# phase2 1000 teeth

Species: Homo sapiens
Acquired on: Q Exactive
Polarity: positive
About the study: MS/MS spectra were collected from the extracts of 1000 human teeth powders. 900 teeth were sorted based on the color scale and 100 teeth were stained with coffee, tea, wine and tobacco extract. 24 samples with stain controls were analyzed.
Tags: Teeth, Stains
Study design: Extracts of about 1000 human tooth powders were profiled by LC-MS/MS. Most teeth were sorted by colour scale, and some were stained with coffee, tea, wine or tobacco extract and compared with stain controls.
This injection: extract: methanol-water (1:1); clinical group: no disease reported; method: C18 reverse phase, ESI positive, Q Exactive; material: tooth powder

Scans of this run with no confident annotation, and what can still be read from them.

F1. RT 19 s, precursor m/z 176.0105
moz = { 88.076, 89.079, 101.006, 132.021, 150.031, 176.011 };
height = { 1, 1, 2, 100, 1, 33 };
annotation = ["", "", "", "C6H7KN+ (CO2 lost)", "", "C7H7KNO2+ (precursor)"]
Which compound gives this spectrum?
Best ion formula, uncertain: C7H7KNO2+. This ion alone may not settle the call.

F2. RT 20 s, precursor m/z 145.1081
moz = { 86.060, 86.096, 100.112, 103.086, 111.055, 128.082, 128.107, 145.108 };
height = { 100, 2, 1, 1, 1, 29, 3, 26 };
annotation = ["C4H8NO+ from *CCCC(N)=O", "", "", "", "", "C5H10N3O+ (NH3 lost)", "", "C5H13N4O+ (precursor)"]
Best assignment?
Likely 4-guanidinobutanamide, NC(=O)CCCN=C(N)N (C5H12N4O, [M+H]+).
Chance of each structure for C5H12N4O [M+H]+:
4-guanidinobutanamide, NC(=O)CCCN=C(N)N, p=86%
4-(hydrazinylmethylideneamino)butanamide, NN=CNCCCC(N)=O, p=4%
something else, p=10%

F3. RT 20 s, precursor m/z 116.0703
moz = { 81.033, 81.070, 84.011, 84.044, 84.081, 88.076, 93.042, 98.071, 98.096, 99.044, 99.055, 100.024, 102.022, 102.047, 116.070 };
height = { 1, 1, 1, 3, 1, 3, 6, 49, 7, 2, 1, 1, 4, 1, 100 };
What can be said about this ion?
Ion formula C5H10NO2+; adduct and structure open.

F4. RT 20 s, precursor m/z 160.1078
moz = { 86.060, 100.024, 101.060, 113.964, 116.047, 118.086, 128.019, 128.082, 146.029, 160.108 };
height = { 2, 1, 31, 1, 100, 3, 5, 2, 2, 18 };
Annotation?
Ion formula C6H14N3O2+; adduct and structure open. This scan alone may not settle the call.

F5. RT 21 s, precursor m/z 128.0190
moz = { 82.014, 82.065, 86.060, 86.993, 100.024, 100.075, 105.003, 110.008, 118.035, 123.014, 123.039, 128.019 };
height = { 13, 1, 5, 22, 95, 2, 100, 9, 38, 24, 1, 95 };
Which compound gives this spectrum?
Likely magnesium adduct ion: MgC3H6NO3+.

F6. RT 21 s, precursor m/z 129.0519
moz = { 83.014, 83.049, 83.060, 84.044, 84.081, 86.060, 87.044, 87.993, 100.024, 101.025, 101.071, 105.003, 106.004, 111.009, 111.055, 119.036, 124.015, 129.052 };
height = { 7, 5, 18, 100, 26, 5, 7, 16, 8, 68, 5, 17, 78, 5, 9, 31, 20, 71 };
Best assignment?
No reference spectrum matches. No formula scored well. Fragments with one fitting formula: 87.044 C4H7O2+, 84.044 C4H6NO+, 83.060 C4H7N2+. Possible markers: 84.044 (glutamate or glutamine fragment).

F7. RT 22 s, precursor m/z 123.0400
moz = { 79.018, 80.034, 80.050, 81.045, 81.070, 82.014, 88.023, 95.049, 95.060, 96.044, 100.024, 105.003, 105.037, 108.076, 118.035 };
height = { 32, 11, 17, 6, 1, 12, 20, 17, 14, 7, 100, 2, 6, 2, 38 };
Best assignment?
Likely magnesium adduct ion: MgC4H7N2O+.

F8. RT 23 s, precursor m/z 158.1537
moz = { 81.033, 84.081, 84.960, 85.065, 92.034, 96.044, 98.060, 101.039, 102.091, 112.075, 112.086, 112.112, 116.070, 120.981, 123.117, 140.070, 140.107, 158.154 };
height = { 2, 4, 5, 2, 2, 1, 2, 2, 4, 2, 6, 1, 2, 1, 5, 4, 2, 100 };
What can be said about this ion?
Best ion formula, uncertain: C9H20NO+.

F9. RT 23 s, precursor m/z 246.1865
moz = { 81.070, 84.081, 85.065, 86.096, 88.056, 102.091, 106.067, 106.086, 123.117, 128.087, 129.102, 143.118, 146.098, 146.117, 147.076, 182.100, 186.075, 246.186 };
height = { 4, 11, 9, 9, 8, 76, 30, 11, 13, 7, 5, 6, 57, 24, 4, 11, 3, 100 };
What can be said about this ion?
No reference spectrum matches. No formula scored well. Fragments with one fitting formula: 123.117 C9H15+, 102.091 C5H12NO+, 86.096 C5H12N+, 85.065 C5H9O+, 84.081 C5H10N+, 81.070 C6H9+.

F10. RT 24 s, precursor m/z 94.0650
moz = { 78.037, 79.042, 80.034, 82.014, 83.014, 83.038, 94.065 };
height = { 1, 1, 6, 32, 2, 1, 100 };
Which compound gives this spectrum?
Best ion formula, uncertain: C6H8N+.

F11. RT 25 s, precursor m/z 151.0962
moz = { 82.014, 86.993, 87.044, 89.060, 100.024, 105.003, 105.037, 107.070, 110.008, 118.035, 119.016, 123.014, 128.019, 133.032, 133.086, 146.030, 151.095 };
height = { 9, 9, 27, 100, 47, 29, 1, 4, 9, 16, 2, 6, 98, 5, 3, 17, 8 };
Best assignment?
Likely Triethylene glycol, OCCOCCOCCO (C6H14O4, [M+H]+). Much of the strong signal is not assigned to this ion.

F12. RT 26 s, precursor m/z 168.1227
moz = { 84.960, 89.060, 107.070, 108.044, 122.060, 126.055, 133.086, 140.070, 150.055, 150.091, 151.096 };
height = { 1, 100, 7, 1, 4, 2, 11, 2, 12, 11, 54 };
annotation = ["", "C4H9O2+ from *CCOCCO", "C4H11O3+ from *OCCOCCO", "", "", "", "C6H13O3+ (H2O + NH3 lost)", "", "", "", "C6H15O4+ (NH3 lost)"]
Annotation?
Likely Triethylene glycol, OCCOCCOCCO (C6H14O4, [M+NH4]+). Likely class: Organooxygen compounds.
Chance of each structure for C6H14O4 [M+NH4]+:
Triethylene glycol, OCCOCCOCCO, p=81%
something else, p=19%

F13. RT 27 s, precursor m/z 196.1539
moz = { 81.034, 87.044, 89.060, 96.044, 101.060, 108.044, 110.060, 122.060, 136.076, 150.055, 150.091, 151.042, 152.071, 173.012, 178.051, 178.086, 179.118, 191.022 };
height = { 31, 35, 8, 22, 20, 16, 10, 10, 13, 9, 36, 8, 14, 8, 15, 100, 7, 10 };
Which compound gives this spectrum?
Best ion formula, uncertain: C8H22NO4+. The call may need more than this one scan.

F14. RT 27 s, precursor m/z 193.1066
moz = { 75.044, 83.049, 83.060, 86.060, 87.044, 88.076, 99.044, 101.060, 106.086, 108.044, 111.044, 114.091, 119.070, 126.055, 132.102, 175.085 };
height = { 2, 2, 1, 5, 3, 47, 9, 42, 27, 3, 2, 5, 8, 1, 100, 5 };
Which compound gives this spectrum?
Ion formula C8H17O5+; adduct and structure open. This ion alone may not settle the call. Much of the strong signal is not assigned to this ion.

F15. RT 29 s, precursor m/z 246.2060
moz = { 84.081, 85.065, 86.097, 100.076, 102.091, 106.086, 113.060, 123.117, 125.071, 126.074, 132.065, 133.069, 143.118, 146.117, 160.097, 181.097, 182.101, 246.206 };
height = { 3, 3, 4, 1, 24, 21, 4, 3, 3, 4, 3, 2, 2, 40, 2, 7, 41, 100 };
annotation = ["C5H10N+", "C5H9O+", "C5H12N+", "", "C5H12NO+", "C4H12NO2+", "C6H9O2+", "C9H15+", "", "", "C5H10NO3+", "", "", "C7H16NO2+", "C7H14NO3+ (C6H14 lost)", "", "", "C13H28NO3+ (precursor)"]
Which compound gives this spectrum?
Ion formula C13H28NO3+; adduct and structure open.
Chance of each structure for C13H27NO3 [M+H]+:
CC1(C)CC(O)CC(C)(C)N1CCOCCO (in silico), p=20%
CC1(C)CC(OCCO)CC(C)(C)N1CCO, p=7%
something else, p=73%
